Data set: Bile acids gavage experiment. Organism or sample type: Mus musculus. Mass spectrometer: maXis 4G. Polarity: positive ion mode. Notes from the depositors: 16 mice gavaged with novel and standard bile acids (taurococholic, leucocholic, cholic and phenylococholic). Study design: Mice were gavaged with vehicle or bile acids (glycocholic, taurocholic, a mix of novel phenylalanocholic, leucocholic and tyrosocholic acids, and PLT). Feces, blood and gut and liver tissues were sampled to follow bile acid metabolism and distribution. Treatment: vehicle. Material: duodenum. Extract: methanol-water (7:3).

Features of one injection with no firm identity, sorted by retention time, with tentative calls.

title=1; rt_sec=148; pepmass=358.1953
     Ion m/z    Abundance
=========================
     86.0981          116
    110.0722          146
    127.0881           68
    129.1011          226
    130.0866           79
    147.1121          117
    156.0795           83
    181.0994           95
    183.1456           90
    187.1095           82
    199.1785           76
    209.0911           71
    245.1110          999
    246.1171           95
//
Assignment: Ion formula probably C16H28N3O6+.

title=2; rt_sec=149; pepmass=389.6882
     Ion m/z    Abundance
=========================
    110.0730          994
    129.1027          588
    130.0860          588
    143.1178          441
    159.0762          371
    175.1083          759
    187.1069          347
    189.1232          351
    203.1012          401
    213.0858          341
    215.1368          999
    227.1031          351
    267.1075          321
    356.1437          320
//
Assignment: By mass alone: 143.1178 C7H15N2O+, 129.1027 C6H13N2O+. Formula: undetermined. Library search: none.

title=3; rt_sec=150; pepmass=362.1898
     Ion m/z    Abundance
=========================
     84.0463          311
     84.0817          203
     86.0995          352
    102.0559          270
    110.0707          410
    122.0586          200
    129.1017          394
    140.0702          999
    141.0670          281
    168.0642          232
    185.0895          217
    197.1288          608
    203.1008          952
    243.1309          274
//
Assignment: C15H28N3O7+; most likely C15H27N3O7 as [M+H]+. No structure assigned.

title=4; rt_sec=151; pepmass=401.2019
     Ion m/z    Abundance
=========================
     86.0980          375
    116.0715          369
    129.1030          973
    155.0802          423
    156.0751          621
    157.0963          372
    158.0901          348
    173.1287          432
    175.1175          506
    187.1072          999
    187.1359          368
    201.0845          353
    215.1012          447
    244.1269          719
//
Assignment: Formula: undetermined. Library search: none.

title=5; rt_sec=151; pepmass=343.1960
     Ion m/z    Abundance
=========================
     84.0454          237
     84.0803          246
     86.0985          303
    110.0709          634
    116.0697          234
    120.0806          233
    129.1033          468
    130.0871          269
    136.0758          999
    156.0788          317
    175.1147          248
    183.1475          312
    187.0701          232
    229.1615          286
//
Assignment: By mass alone: 136.0758 C8H10NO+, 120.0806 C8H10N+, 116.0697 C5H10NO2+, 84.0803 C5H10N+. Commonly read as 136.0758 (tyrosine immonium), 120.0806 (phenylalanine immonium), 84.0803 (lysine or pipecolate immonium), though other structures fit. Formula: undetermined. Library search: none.

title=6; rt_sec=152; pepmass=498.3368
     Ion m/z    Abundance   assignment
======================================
     86.0958          260    C5H12N+
    110.0736          353
    120.0816          261
    129.1018          246  C6H13N2O+
    130.0856          179  C6H12NO2+
    140.0812          190  C6H10N3O+
    156.0763          170 C6H10N3O2+
    175.1183          589 C6H15N4O2+
    199.1781          461
    227.1717          191
    244.1295          185
    255.1436          999 C11H19N4O3+
    272.1680          718
    498.3366          830  precursor
//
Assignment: C23H44N7O5+; most likely C23H43N7O5 as [M+H]+. No structure assigned. Likely class: Polypeptides. This scan alone may not settle the call. Confidence 0.83.

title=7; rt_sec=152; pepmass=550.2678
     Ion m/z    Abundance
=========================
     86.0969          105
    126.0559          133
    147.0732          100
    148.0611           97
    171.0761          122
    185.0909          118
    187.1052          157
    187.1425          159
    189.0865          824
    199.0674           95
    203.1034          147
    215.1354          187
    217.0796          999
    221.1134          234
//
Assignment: By mass alone: 86.0969 C5H12N+. Formula: undetermined. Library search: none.

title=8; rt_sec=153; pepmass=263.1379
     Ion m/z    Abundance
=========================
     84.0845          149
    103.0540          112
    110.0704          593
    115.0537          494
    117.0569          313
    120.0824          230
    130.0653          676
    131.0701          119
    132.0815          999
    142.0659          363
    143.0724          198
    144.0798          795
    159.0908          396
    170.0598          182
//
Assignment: By mass alone: 159.0908 C10H11N2+, 144.0798 C10H10N+, 130.0653 C9H8N+, 115.0537 C9H7+, 110.0704 C5H8N3+, 103.0540 C8H7+. Commonly read as 159.0908 (tryptophan immonium), 130.0653 (indole methylene), 110.0704 (histidine immonium), though other structures fit. Formula: undetermined. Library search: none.

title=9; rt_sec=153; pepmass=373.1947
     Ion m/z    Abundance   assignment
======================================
     86.0981          547
    101.0709          756   C4H9N2O+
    102.0558          633
    129.0662          404  C5H9N2O2+
    129.1025          533  C6H13N2O+
    147.0763          449 C5H11N2O3+
    155.0809          471 C7H11N2O2+
    157.1328          459  C8H17N2O+
    173.0917          525 C7H13N2O3+
    175.1184          999
    199.1803          659 C11H23N2O+ (C6H6O6 lost)
    201.0861          762 C8H13N2O4+ (C9H16O3 lost)
    244.1657          407
    304.1607          590
//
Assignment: Ion formula probably C17H29N2O7+. Another ion of the same compound would help confirm this. Confidence 0.54.

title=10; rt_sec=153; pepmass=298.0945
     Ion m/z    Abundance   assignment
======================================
     84.0799           50    C5H10N+
     86.0982           56
    110.0716          263 C5H8N3+ (C6H8N2O3S lost)
    116.0707           56 C5H10NO2+ (C6H6N4OS lost)
    119.0359           51
    120.0795           56 C8H10N+ (C3H6N4O3S lost)
    129.1032           88
    130.0833           54
    136.0614          999 C5H6N5+ (C6H10O3S lost)
    137.0624          121
    175.1178          100
    185.0961           67
    195.1127           56 C10H15N2O2+ (CHN3OS lost)
    255.1506           60
//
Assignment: C11H16N5O3S+; most likely C11H15N5O3S as [M+H]+. No structure assigned. Confidence 0.89.

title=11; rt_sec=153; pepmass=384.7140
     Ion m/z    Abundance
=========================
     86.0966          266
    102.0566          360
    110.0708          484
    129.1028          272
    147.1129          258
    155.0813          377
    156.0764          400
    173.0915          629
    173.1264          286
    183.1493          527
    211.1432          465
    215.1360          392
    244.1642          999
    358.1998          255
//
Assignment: By mass alone: 173.0915 C7H13N2O3+, 129.1028 C6H13N2O+, 110.0708 C5H8N3+, 86.0966 C5H12N+. Commonly read as 110.0708 (histidine immonium), 86.0966 (leucine or isoleucine immonium), though other structures fit. Formula: undetermined. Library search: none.

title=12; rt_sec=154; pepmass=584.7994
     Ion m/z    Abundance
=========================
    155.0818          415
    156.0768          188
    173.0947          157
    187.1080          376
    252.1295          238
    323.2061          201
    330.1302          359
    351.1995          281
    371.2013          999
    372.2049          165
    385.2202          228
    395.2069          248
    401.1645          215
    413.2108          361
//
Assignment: Formula: undetermined. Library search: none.

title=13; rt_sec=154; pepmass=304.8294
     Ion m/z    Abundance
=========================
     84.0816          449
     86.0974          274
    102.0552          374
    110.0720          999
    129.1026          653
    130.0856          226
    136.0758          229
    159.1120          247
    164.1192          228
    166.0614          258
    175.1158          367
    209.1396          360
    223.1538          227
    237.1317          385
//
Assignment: By mass alone: 102.0552 C4H8NO2+, 84.0816 C5H10N+. Commonly read as 84.0816 (lysine or pipecolate immonium), though other structures fit. Formula: undetermined. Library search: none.

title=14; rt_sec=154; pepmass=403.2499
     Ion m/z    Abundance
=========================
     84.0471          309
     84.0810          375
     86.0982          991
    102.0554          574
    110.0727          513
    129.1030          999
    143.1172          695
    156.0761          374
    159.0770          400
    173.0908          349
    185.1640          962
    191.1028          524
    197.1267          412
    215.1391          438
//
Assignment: By mass alone: 156.0761 C6H10N3O2+, 102.0554 C4H8NO2+, 84.0810 C5H10N+. Commonly read as 84.0810 (lysine or pipecolate immonium), though other structures fit. Formula: undetermined. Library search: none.

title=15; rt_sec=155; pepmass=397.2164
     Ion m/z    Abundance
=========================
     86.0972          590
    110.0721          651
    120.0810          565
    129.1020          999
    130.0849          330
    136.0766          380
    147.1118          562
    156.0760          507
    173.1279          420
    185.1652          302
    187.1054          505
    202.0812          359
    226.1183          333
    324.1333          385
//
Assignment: By mass alone: 156.0760 C6H10N3O2+, 147.1118 C6H15N2O2+, 120.0810 C8H10N+, 86.0972 C5H12N+. Commonly read as 120.0810 (phenylalanine immonium), 86.0972 (leucine or isoleucine immonium), though other structures fit. Formula: undetermined. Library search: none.

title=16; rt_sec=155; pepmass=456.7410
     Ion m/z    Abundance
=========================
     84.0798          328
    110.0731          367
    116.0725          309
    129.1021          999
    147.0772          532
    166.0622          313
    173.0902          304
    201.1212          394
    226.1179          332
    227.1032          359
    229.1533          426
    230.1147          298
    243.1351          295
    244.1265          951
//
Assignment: By mass alone: 84.0798 C5H10N+. Commonly read as 84.0798 (lysine or pipecolate immonium), though other structures fit. Formula: undetermined. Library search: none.

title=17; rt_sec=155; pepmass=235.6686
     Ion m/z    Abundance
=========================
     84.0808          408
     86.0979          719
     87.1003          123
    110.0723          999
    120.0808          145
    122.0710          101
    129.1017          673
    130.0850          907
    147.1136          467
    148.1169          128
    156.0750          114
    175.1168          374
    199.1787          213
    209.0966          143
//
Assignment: Formula: undetermined. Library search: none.

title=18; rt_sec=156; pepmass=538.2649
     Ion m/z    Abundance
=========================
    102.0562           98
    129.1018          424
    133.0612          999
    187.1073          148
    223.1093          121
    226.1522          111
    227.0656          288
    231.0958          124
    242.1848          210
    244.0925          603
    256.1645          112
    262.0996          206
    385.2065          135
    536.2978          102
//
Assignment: Formula: undetermined. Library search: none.

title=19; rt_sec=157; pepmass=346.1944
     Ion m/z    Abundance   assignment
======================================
     84.0461          481
     86.0974          815
    102.0565          520
    110.0726          929
    120.0815          188
    129.1027          420  C6H13N2O+
    130.0863          231  C6H12NO2+
    136.0766          296
    143.1176          587  C7H15N2O+
    156.0784          178
    178.1342          181 C10H16N3+ (C5H12O6 lost)
    183.1113          999 C9H15N2O2+ (C6H13NO4 lost)
    201.1222          292 C9H17N2O3+ (C6H11NO3 lost)
    229.1142          408
//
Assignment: C15H28N3O6+; most likely C15H27N3O6 as [M+H]+. No structure assigned. This scan alone may not settle the call. Confidence 0.86.
Candidates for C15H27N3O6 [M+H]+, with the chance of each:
  Glu-Val-Val, CC(C)C(NC(=O)C(NC(=O)C(N)CCC(=O)O)C(C)C)C(=O)O (30%)
  something else (70%)

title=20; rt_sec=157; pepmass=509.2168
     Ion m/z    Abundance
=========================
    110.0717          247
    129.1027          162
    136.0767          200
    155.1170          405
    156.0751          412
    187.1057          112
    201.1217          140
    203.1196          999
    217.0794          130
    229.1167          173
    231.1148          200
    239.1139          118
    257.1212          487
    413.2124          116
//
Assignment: By mass alone: 129.1027 C6H13N2O+. Formula: undetermined. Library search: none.

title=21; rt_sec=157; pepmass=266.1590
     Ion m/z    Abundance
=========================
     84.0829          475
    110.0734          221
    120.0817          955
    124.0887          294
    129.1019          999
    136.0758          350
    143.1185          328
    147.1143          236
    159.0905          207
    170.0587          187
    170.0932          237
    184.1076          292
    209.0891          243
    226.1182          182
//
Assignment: By mass alone: 159.0905 C10H11N2+, 143.1185 C7H15N2O+, 136.0758 C8H10NO+. Commonly read as 159.0905 (tryptophan immonium), 136.0758 (tyrosine immonium), though other structures fit. Formula: undetermined. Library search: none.

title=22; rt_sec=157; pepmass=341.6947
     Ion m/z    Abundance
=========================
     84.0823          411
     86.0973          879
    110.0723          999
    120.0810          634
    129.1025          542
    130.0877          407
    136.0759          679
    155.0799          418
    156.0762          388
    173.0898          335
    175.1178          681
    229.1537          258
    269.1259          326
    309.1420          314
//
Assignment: By mass alone: 136.0759 C8H10NO+, 129.1025 C6H13N2O+, 120.0810 C8H10N+. Commonly read as 136.0759 (tyrosine immonium), 120.0810 (phenylalanine immonium), though other structures fit. Formula: undetermined. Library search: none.

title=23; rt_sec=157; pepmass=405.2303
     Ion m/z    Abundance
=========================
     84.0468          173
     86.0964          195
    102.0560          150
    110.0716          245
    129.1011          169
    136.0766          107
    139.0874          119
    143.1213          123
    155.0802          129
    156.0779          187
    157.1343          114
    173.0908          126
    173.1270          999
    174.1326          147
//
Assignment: By mass alone: 86.0964 C5H12N+. Commonly read as 86.0964 (leucine or isoleucine immonium), though other structures fit. Formula: undetermined. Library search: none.

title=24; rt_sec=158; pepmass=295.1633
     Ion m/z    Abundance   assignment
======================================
     84.0809          416    C5H10N+
     86.0960          174    C5H12N+
     91.0552          269
    103.0542          325 C8H7+ (C7H16N2O4 lost)
    110.0722          827
    120.0805          999 C8H10N+ (C7H13NO4 lost)
    123.0475          179
    129.1058          267
    130.0878          329
    136.0756          662 C8H10NO+ (C7H13NO3 lost)
    137.0786          161
    156.0792          263
    166.0853          170 C9H12NO2+ (C6H11NO2 lost)
    181.0630          171
//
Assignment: C15H23N2O4+; most likely C15H22N2O4 as [M+H]+. No structure assigned. Confidence 0.80.

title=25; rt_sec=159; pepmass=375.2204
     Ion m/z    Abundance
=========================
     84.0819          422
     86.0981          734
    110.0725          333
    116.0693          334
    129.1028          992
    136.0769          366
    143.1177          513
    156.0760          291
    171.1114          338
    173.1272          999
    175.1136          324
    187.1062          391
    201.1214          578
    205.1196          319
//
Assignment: By mass alone: 156.0760 C6H10N3O2+, 143.1177 C7H15N2O+, 129.1028 C6H13N2O+, 116.0693 C5H10NO2+. Formula: undetermined. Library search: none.

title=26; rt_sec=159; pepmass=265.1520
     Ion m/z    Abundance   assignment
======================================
     84.0820           83
     91.0552          120
     93.0716           59
    103.0551          664
    104.0568           57
    110.0711          119
    120.0808          999 C8H10N+ (C6H11NO3 lost)
    121.0835           78
    124.0876           73
    130.0614           52
    130.0844           31
    136.0728           28
    143.1212           32
    159.0870           29
//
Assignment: C14H21N2O3+; most likely C14H20N2O3 as [M+H]+. No structure assigned. This scan alone may not settle the call. Confidence 0.71.

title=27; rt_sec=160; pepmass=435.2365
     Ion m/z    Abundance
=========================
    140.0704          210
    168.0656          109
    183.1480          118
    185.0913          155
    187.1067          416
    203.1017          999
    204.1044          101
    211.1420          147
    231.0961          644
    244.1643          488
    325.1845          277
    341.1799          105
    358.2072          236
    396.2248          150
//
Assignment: Probably not a sample metabolite as such: magnesium adduct ion, MgC15H38N3O8Na+. Confidence 0.59.

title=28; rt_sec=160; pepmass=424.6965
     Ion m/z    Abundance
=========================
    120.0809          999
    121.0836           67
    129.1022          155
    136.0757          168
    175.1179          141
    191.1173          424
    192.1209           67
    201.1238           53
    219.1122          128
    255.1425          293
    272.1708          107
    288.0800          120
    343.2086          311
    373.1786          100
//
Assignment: By mass alone: 136.0757 C8H10NO+, 129.1022 C6H13N2O+, 120.0809 C8H10N+. Commonly read as 136.0757 (tyrosine immonium), 120.0809 (phenylalanine immonium), though other structures fit. Formula: undetermined. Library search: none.

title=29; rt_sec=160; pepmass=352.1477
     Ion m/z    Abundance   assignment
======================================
     84.0463          127
     84.0810          140    C5H10N+
    102.0565          204
    103.0587          103
    110.0722          235
    120.0805          999    C8H10N+
    129.1005          187
    130.0521           97
    136.0756          115   C8H10NO+
    141.0655          179  C6H9N2O2+
    159.0752          154 C6H11N2O3+ (C10H11NO3 lost)
    166.0853          150 C9H12NO2+ (C7H10N2O4 lost)
    175.1200          112
    203.1020          100 C8H15N2O4+ (C8H7NO2 lost)
//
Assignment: C16H22N3O6+; most likely C16H21N3O6 as [M+H]+. No structure assigned. Confidence 0.80.
Candidates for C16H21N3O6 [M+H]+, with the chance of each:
  Glu-Gly-Phe, NC(CCC(=O)O)C(=O)NCC(=O)NC(Cc1ccccc1)C(=O)O (23%)
  Gly-Glu-Phe, NCC(=O)NC(CCC(=O)O)C(=O)NC(Cc1ccccc1)C(=O)O (8%)
  Phe-Gly-Glu, NC(Cc1ccccc1)C(=O)NCC(=O)NC(CCC(=O)O)C(=O)O (6%)
  Glu-Phe-Gly, NC(CCC(=O)O)C(=O)NC(Cc1ccccc1)C(=O)NCC(=O)O (4%)
  something else (59%)
